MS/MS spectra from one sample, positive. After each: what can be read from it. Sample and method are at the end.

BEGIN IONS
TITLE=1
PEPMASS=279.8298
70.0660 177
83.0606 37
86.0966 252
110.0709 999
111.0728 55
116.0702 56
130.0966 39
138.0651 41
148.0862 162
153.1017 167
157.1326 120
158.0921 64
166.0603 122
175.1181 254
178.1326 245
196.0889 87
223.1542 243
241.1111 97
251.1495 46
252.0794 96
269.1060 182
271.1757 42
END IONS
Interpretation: Fragments with one fitting formula: 70.0660 C4H8N+. RT = 203 s

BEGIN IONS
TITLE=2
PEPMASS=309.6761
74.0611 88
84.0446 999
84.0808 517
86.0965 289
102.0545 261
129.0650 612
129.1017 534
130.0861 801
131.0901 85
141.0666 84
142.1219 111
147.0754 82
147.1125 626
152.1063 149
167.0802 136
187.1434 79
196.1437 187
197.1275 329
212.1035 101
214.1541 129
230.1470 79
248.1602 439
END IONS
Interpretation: Fragments with one fitting formula: 102.0545 C4H8NO2+, 86.0965 C5H12N+, 84.0808 C5H10N+, 84.0446 C4H6NO+. RT = 27 s

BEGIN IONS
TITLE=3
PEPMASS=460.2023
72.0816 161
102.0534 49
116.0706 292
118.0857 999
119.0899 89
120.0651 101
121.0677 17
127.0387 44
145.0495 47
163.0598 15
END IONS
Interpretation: Ranked ion formulas (unconfirmed): C17H34NO13+, score 0.63; C21H34NO8S+, score 0.09. Under C17H34NO13+: fragments: 145.0495 C6H9O4+, 127.0387 C6H7O3+. RT = 18 s

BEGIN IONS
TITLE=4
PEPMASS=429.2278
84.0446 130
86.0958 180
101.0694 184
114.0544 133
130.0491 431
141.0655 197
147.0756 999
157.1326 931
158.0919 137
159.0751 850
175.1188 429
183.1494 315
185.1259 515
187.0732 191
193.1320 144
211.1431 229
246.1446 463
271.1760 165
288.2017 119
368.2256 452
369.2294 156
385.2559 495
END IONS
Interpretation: Fragments with one fitting formula: 147.0756 C5H11N2O3+, 130.0491 C5H8NO3+, 114.0544 C5H8NO2+, 86.0958 C5H12N+, 84.0446 C4H6NO+. RT = 75 s

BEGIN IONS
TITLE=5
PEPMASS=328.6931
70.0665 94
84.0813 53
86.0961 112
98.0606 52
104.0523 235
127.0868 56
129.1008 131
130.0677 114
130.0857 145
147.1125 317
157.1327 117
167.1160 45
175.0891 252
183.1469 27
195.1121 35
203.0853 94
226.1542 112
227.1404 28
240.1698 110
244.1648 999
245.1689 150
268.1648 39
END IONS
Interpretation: Fragments with one fitting formula: 127.0868 C6H11N2O+, 98.0606 C5H8NO+, 86.0961 C5H12N+, 84.0813 C5H10N+. RT = 182 s

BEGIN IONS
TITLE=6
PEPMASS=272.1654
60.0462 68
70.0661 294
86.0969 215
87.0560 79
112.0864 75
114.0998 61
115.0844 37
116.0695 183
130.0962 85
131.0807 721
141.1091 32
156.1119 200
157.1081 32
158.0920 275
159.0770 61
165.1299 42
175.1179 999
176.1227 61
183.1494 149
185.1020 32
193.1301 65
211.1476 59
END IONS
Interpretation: Fragments with one fitting formula: 116.0695 C5H10NO2+, 86.0969 C5H12N+. RT = 33 s

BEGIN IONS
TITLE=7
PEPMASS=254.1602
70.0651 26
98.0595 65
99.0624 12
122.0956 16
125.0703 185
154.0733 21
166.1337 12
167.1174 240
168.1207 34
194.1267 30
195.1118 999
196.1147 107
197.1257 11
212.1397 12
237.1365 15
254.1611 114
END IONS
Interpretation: [M+H]+ of C11H19N5O2; a weak lead is Verpacamide A, NC(N)=NCCCC1NC(=O)C2CCCN2C1=O or something close to it. Likely class: Carboxylic acids and derivatives. Confidence 0.59. RT = 27 s.
Assigned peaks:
  254.1611 = C11H20N5O2+ (precursor)
  195.1118 = C10H15N2O2+ (loss of CH5N3)
  167.1174 = C9H15N2O+ (loss of C2H5N3O)
  125.0703 = C6H9N2O+
  98.0595 = C5H8NO+
Structure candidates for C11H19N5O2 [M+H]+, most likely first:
  Verpacamide A, NC(N)=NCCCC1NC(=O)C2CCCN2C1=O: 0.59
  none of these: 0.41

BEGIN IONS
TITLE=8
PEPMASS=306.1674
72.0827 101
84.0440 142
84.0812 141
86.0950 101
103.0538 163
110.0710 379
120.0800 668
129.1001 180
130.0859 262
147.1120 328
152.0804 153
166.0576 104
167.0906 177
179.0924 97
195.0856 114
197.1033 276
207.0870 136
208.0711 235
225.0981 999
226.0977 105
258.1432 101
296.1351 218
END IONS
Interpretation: Ion formula probably C15H25NNaO4+. This ion alone may not settle the call. Confidence 0.86. RT = 191 s.
Assigned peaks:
  197.1033 = C10H15NO3+•
  130.0859 = C6H12NO2+
  120.0800 = C8H10N+
  103.0538 = C8H7+
  86.0950 = C5H12N+
  84.0812 = C5H10N+
  84.0440 = C4H6NO+

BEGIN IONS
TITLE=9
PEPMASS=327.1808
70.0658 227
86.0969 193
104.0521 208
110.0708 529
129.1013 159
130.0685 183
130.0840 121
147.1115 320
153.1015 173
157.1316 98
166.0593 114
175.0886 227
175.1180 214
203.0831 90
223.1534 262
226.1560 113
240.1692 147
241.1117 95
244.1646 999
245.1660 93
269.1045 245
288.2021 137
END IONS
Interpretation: Fragments with one fitting formula: 147.1115 C6H15N2O2+, 86.0969 C5H12N+, 70.0658 C4H8N+. RT = 202 s

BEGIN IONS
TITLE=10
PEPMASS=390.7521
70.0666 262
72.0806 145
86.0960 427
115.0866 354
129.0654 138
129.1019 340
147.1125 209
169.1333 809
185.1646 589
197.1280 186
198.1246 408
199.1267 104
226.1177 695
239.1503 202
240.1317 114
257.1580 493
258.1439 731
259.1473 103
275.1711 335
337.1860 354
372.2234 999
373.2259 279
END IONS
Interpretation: Fragments with one fitting formula: 115.0866 C5H11N2O+, 86.0960 C5H12N+, 72.0806 C4H10N+. RT = 197 s

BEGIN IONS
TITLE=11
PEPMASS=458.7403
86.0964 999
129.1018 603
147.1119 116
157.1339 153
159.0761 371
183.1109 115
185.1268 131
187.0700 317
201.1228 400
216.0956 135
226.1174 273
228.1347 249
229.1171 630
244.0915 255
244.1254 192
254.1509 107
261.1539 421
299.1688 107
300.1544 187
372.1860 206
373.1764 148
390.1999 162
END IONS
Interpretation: Fragments with one fitting formula: 157.1339 C8H17N2O+, 147.1119 C6H15N2O2+, 86.0964 C5H12N+. RT = 157 s

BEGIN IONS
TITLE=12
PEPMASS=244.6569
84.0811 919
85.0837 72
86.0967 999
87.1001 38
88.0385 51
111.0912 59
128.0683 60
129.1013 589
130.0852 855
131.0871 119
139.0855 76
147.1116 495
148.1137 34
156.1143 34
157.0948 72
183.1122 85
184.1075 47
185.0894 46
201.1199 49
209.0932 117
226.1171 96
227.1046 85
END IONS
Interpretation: No confident match or formula. RT = 39 s

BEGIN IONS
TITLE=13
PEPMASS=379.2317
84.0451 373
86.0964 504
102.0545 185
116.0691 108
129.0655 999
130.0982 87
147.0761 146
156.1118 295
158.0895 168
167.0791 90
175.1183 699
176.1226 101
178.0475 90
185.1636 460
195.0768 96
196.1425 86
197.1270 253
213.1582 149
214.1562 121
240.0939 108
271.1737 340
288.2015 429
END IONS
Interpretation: Fragments with one fitting formula: 116.0691 C5H10NO2+, 102.0545 C4H8NO2+, 86.0964 C5H12N+, 84.0451 C4H6NO+. RT = 196 s

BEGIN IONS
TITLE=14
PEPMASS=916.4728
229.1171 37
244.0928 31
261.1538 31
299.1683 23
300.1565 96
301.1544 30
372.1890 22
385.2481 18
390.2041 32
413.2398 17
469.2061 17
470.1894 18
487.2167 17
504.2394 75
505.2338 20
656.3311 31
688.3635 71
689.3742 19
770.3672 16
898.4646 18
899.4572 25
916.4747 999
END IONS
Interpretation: Likely formula C38H65N11O15 ([M+H]+, ion C38H66N11O15+). This scan alone may not settle the call. Confidence 0.71. RT = 159 s.
Assigned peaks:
  916.4747 = C38H66N11O15+ (precursor)
  898.4646 = C38H64N11O14+ (loss of H2O)
  301.1544 = C17H21N2O3+
  229.1171 = C10H17N2O4+
Structure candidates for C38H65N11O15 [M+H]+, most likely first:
  CCC(C)C(N)C(=O)NC(CC(=O)O)C(=O)NC(C)C(=O)NC(CC(C)C)C(=O)NC(CC(N)=O)C(=O)NC(CCC(=O)O)C(=O)NC(CC(N)=O)C(=O)NC(CCCCN)C(=O)O: 0.25
  CCC(C)C(NC(=O)C(N)CCCCN)C(=O)NC(CC(=O)O)C(=O)NC(C)C(=O)NC(CC(C)C)C(=O)NC(CC(N)=O)C(=O)NC(CCC(=O)O)C(=O)NC(CC(N)=O)C(=O)O: 0.07
  none of these: 0.68

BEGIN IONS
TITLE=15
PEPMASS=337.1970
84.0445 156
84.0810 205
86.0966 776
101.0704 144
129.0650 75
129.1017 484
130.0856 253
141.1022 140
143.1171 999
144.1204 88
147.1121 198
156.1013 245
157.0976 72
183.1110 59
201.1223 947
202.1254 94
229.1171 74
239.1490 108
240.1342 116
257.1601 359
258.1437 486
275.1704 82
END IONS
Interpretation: Ranked ion formulas (unconfirmed): C14H29N2O7+, score 0.20. Fragments with one fitting formula: 147.1121 C6H15N2O2+, 141.1022 C7H13N2O+, 129.0650 C5H9N2O2+, 101.0704 C4H9N2O+, 86.0966 C5H12N+, 84.0810 C5H10N+, 84.0445 C4H6NO+. RT = 172 s

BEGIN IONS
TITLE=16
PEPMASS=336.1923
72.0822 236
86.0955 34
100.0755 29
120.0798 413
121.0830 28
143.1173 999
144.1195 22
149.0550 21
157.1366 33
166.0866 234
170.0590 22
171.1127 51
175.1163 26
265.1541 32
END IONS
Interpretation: [M+H]+ of C17H25N3O4; a weak lead is Ala-Val-Phe, CC(N)C(=O)NC(C(=O)NC(Cc1ccccc1)C(=O)O)C(C)C or something close to it. Confidence 0.53. RT = 199 s.
Assigned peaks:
  171.1127 = C8H15N2O2+
  166.0866 = C9H12NO2+
  143.1173 = C7H15N2O+
  120.0798 = C8H10N+
Structure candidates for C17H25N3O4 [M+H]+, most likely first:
  Ala-Val-Phe, CC(N)C(=O)NC(C(=O)NC(Cc1ccccc1)C(=O)O)C(C)C: 0.25
  Val-Ala-Phe, CC(NC(=O)C(N)C(C)C)C(=O)NC(Cc1ccccc1)C(=O)O: 0.07
  none of these: 0.68

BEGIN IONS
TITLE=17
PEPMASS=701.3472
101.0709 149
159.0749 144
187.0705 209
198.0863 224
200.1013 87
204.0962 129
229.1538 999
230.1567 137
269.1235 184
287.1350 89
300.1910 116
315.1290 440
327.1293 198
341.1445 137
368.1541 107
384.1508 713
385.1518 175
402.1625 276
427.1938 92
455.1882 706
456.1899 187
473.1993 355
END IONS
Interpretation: Likely formula C29H48N8O12 ([M+H]+, ion C29H49N8O12+). Likely class: Polypeptides. Confidence 0.89. RT = 184 s.
Assigned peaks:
  229.1538 = C11H21N2O3+
  204.0962 = C7H14N3O4+
  200.1013 = C8H14N3O3+
  198.0863 = C8H12N3O3+
  187.0705 = C7H11N2O4+
  159.0749 = C6H11N2O3+
  101.0709 = C4H9N2O+
Structure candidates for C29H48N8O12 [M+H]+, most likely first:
  CC(C)CC(NC(=O)C1CCCN1C(=O)C(C)NC(=O)C(CO)NC(=O)C(CCC(N)=O)NC(=O)C(C)NC(=O)C(N)CC(=O)O)C(=O)O: 0.30
  none of these: 0.70

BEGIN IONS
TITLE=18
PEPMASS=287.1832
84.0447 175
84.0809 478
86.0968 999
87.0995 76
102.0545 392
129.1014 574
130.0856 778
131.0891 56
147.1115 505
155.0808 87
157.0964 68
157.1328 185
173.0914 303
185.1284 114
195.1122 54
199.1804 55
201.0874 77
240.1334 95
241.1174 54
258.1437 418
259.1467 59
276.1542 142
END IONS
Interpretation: Fragments with one fitting formula: 86.0968 C5H12N+, 84.0809 C5H10N+, 84.0447 C4H6NO+. RT = 38 s

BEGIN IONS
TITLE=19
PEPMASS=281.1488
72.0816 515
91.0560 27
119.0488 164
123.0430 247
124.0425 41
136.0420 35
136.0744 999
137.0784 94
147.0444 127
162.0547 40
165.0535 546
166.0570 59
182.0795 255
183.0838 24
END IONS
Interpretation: Likely formula C14H20N2O4 ([M+H]+, ion C14H21N2O4+). Confidence 0.99. RT = 41 s.
Assigned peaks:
  182.0795 = C9H12NO3+ (loss of C5H9NO)
  165.0535 = C9H9O3+
  162.0547 = C9H8NO2+
  147.0444 = C9H7O2+
  136.0744 = C8H10NO+
  123.0430 = C7H7O2+
  119.0488 = C8H7O+
  72.0816 = C4H10N+
Structure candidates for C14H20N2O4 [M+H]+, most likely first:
  Val-Tyr, CC(C)C(N)C(=O)NC(Cc1ccc(O)cc1)C(=O)O: 0.30
  CCCC(N)C(=O)NC(Cc1ccc(O)cc1)C(=O)O: 0.04
  none of these: 0.66

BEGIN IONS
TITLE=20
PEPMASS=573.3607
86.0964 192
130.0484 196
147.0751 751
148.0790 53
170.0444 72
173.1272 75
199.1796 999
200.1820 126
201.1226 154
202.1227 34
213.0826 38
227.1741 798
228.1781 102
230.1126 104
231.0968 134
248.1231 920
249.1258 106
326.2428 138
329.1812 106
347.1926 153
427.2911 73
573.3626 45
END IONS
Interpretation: [M+H]+ of C26H48N6O8; a weak lead is CCC(C)C(NC(=O)C(N)CC(C)C)C(=O)NC(C(=O)NC(C(=O)NC(CCC(N)=O)C(=O)O)C(C)O)C(C)C or something close to it. Confidence 0.52. RT = 198 s.
Assigned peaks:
  573.3626 = C26H49N6O8+ (precursor)
  427.2911 = C21H39N4O5+
  329.1812 = C14H25N4O5+
  326.2428 = C17H32N3O3+
  248.1231 = C9H18N3O5+
  230.1126 = C9H16N3O4+
  227.1741 = C12H23N2O2+
  201.1226 = C9H17N2O3+
  199.1796 = C11H23N2O+
  173.1272 = C8H17N2O2+
  147.0751 = C5H11N2O3+
  130.0484 = C5H8NO3+
  86.0964 = C5H12N+
Structure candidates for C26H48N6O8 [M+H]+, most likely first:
  CCC(C)C(NC(=O)C(N)CC(C)C)C(=O)NC(C(=O)NC(C(=O)NC(CCC(N)=O)C(=O)O)C(C)O)C(C)C: 0.25
  none of these: 0.75

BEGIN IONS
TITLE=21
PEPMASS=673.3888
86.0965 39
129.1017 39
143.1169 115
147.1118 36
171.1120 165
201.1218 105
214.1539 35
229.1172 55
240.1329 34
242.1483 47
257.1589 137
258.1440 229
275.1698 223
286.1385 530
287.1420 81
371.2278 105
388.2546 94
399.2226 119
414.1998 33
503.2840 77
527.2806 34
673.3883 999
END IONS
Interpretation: [M+H]+ of C29H52N8O10; a weak lead is CCC(C)C(NC(=O)C(CC(=O)O)NC(=O)C(CC(C)C)NC(=O)CN)C(=O)NC(CCC(N)=O)C(=O)NC(CCCCN)C(=O)O or something close to it. Likely class: Carboxylic acids and derivatives. Confidence 0.52. RT = 172 s.
Assigned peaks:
  673.3883 = C29H53N8O10+ (precursor)
  414.1998 = C17H28N5O7+
  388.2546 = C17H34N5O5+
  257.1589 = C11H21N4O3+
  242.1483 = C11H20N3O3+
  240.1329 = C11H18N3O3+
  214.1539 = C10H20N3O2+
  201.1218 = C9H17N2O3+
  171.1120 = C8H15N2O2+
  147.1118 = C6H15N2O2+
  143.1169 = C7H15N2O+
  129.1017 = C6H13N2O+
  86.0965 = C5H12N+
Structure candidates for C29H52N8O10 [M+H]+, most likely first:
  CCC(C)C(NC(=O)C(CC(=O)O)NC(=O)C(CC(C)C)NC(=O)CN)C(=O)NC(CCC(N)=O)C(=O)NC(CCCCN)C(=O)O: 0.35
  none of these: 0.65

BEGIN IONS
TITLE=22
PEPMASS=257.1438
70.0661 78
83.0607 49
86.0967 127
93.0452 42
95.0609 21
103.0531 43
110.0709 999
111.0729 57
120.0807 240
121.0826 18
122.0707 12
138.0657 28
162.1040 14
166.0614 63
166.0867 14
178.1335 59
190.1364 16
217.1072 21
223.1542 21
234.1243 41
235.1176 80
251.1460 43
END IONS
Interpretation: Fragments with one fitting formula: 120.0807 C8H10N+, 86.0967 C5H12N+. RT = 200 s

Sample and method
Source given for the study: food metagenome
MS platform: maXis
Run details: material: Infant_formula_NFS; extract: ethanol-water (9:1); setting: liquid; food category: food_source_complex; method: C18 reverse phase UHPLC, ESI positive, Bruker maXis impact HD
Project: GFOP - Food - Beverage - Data set 1
Accession: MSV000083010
